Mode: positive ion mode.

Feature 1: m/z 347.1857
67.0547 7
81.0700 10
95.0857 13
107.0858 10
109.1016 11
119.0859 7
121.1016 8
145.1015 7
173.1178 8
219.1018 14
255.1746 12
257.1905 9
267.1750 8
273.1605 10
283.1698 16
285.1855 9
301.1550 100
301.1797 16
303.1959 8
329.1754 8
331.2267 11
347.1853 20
Tentative composition C20H27O5+. Much of the strong signal is not assigned to this ion. tR 4.1 min.

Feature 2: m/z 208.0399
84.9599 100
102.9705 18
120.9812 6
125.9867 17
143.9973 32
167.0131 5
Probably not a sample metabolite as such: calcium adduct ion, CaC7H10N3O2+. tR 4.1 min.

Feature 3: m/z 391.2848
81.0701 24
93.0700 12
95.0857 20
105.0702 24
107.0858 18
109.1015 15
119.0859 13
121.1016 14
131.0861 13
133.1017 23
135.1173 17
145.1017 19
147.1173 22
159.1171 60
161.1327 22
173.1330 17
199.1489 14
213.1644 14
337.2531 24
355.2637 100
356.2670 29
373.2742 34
[M+H-H2O]+ of C24H40O5; probably cholic acid, CC(CCC(=O)O)C1CCC2C3C(O)CC4CC(O)CCC4(C)C3CC(O)C12C or a near isomer. Likely class: Steroids and steroid derivatives. tR 4.1 min.
Structure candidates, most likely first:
cholic acid, CC(CCC(=O)O)C1CCC2C3C(O)CC4CC(O)CCC4(C)C3CC(O)C12C as [M+H-H2O]+: 35%
CC(CCC(=O)O)C1CCC2C3CCC4CC(O)CCC4(C)C34OC4CC12C as [M+H]+: 4%
3beta-Hydroxy-11-oxo-5beta-cholan-24-oic Acid, CC(CCC(=O)O)C1CCC2C3CCC4CC(O)CCC4(C)C3C(=O)CC12C as [M+H]+: 4%
CC(CCC(=O)O)C1CCC2C3C(O)CC4CC(O)CCC4(C)C3C(O)CC12C as [M+H-H2O]+: 4%
3alpha,12alpha,15alpha-Trihydroxy-5beta-cholan-24-oic Acid, CC(CCC(=O)O)C1CC(O)C2C3CCC4CC(O)CCC4(C)C3CC(O)C12C as [M+H-H2O]+: 4%
none of these: 49%
Peak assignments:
81.0701 C6H9+
93.0700 C7H9+
95.0857 C7H11+
105.0702 C8H9+
107.0858 C8H11+
109.1015 C8H13+
119.0859 C9H11+
121.1016 C9H13+
131.0861 C10H11+
133.1017 C10H13+
135.1173 C10H15+
145.1017 C11H13+
147.1173 C11H15+
159.1171 C12H15+
161.1327 C12H17+
173.1330 C13H17+
199.1489 C15H19+
213.1644 C16H21+
337.2531 C24H33O+
355.2637 C24H35O2+
373.2742 C24H37O3+

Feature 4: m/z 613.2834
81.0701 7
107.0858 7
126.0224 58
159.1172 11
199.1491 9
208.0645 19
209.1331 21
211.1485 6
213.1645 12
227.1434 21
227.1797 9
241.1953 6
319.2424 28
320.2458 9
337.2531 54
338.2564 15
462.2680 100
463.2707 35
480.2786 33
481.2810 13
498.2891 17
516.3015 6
Ion formula C26H49N2O10S2+; adduct and structure open. tR 4.1 min.
Peak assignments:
81.0701 C6H9+
107.0858 C8H11+
126.0224 C2H8NO3S+
159.1172 C12H15+
199.1491 C15H19+
208.0645 C7H14NO4S+
211.1485 C16H19+
213.1645 C16H21+
227.1434 C16H19O+
227.1797 C17H23+
241.1953 C18H25+
516.3015 C26H46NO7S+

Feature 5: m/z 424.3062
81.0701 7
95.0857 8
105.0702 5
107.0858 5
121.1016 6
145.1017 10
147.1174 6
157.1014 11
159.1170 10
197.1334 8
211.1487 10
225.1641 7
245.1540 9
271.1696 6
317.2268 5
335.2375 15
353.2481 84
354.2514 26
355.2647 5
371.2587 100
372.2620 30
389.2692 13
[M+NH4]+ of C24H38O5; probably 3-Dehydrocholic acid, CC(CCC(=O)O)C1CCC2C3C(O)CC4CC(=O)CCC4(C)C3CC(O)C12C or a near isomer. Likely class: Steroids and steroid derivatives. tR 4.1 min.
Structure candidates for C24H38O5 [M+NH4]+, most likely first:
3-Dehydrocholic acid, CC(CCC(=O)O)C1CCC2C3C(O)CC4CC(=O)CCC4(C)C3CC(O)C12C: 38%
none of these: 62%
Peak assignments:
81.0701 C6H9+
95.0857 C7H11+
105.0702 C8H9+
107.0858 C8H11+
121.1016 C9H13+
145.1017 C11H13+
147.1174 C11H15+
157.1014 C12H13+
159.1170 C12H15+
197.1334 C15H17+
211.1487 C16H19+
225.1641 C17H21+
335.2375 C24H31O+
353.2481 C24H33O2+
371.2587 C24H35O3+
389.2692 C24H37O4+

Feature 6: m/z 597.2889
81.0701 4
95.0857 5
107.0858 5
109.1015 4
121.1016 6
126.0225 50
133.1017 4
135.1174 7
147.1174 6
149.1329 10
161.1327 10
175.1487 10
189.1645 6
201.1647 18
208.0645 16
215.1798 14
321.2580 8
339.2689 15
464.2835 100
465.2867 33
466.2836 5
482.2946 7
Ion formula C26H49N2O9S2+; adduct and structure open. tR 4.1 min.

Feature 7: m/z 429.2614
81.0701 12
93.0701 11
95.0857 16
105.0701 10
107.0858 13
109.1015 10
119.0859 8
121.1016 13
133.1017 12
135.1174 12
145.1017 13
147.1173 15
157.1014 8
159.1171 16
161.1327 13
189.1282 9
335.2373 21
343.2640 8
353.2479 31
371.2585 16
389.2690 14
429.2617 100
Tentatively CC(CCC(=O)O)C1CCC2C3C(=O)C(O)C4CC(O)CCC4(C)C3CCC12C or a related isomer (C24H38O5, [M+Na]+). Likely class: Steroids and steroid derivatives. tR 4.1 min.
Peak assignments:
81.0701 C6H9+
93.0701 C7H9+
95.0857 C7H11+
105.0701 C8H9+
107.0858 C8H11+
109.1015 C8H13+
119.0859 C9H11+
121.1016 C9H13+
133.1017 C10H13+
135.1174 C10H15+
145.1017 C11H13+
147.1173 C11H15+
157.1014 C12H13+
159.1171 C12H15+
161.1327 C12H17+
189.1282 C13H17O+
335.2373 C24H31O+
343.2640 C23H35O2+
353.2479 C24H33O2+
371.2585 C24H35O3+
389.2690 C24H37O4+
429.2617 C24H38NaO5+ precursor

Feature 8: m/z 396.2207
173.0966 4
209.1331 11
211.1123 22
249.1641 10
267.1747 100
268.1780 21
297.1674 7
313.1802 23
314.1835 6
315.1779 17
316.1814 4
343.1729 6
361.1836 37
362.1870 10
Ion C21H34NO4S+, likely [M+NH4]+ of C21H30O4S; structure open. tR 4.2 min.
Peak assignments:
173.0966 C12H13O+
209.1331 C16H17+
211.1123 C15H15O+
249.1641 C19H21+
267.1747 C19H23O+
297.1674 C20H25S+
313.1802 C20H25O3+
315.1779 C20H27OS+
343.1729 C21H27O2S+
361.1836 C21H29O3S+

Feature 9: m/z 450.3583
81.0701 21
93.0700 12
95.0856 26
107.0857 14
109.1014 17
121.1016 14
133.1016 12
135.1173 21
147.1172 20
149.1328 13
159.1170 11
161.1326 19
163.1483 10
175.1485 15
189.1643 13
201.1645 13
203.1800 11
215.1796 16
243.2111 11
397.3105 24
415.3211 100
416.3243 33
Ion C27H48NO4+, likely [M+NH4]+ of C27H44O4; structure open. Likely class: Steroids and steroid derivatives. tR 4.2 min.
Peak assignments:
81.0701 C6H9+
93.0700 C7H9+
95.0856 C7H11+
107.0857 C8H11+
109.1014 C8H13+
121.1016 C9H13+
133.1016 C10H13+
135.1173 C10H15+
147.1172 C11H15+
149.1328 C11H17+
159.1170 C12H15+
161.1326 C12H17+
163.1483 C12H19+
175.1485 C13H19+
189.1643 C14H21+
201.1645 C15H21+
203.1800 C15H23+
215.1796 C16H23+
243.2111 C18H27+
397.3105 C27H41O2+
415.3211 C27H43O3+

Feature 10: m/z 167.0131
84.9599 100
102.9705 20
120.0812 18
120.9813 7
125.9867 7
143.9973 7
Probably not a sample metabolite as such: calcium adduct ion, CaC5H7N2O2+. tR 4.3 min.

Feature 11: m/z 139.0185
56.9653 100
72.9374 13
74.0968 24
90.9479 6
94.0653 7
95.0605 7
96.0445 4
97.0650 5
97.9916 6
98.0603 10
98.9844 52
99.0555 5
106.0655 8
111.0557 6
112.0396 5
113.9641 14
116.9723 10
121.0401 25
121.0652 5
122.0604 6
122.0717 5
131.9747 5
No confident formula. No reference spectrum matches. tR 4.3 min.

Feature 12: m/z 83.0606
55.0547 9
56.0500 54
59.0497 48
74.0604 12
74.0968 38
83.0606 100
Tentatively Fomepizole, Cc1cn[nH]c1 (C4H6N2, [M+H]+). tR 4.3 min.

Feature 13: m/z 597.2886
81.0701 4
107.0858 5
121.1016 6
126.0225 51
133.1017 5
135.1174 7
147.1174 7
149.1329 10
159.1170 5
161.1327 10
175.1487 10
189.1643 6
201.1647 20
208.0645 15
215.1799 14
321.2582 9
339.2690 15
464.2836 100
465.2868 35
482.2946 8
Ion formula C26H49N2O9S2+; adduct and structure open. tR 4.3 min.
Peak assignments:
81.0701 C6H9+
107.0858 C8H11+
121.1016 C9H13+
126.0225 C2H8NO3S+
133.1017 C10H13+
135.1174 C10H15+
147.1174 C11H15+
149.1329 C11H17+
159.1170 C12H15+
161.1327 C12H17+
175.1487 C13H19+
189.1643 C14H21+
201.1647 C15H21+
208.0645 C7H14NO4S+
215.1799 C16H23+
339.2690 C24H35O+

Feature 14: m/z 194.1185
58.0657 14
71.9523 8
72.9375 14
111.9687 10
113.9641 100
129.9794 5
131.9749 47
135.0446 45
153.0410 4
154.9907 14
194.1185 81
Tentative composition C11H16NO2+. This scan alone may not settle the call. Much of the strong signal is not assigned to this ion. tR 4.3 min.

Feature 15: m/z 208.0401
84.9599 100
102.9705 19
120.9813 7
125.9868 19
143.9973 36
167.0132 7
Probably not a sample metabolite as such: calcium adduct ion, CaC7H10N3O2+. tR 4.4 min.

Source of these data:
Organism or sample type: Mus musculus
Acquired on: Q Exactive
Material: feces
Project: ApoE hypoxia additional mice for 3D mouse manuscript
Keywords: bile acids, murine
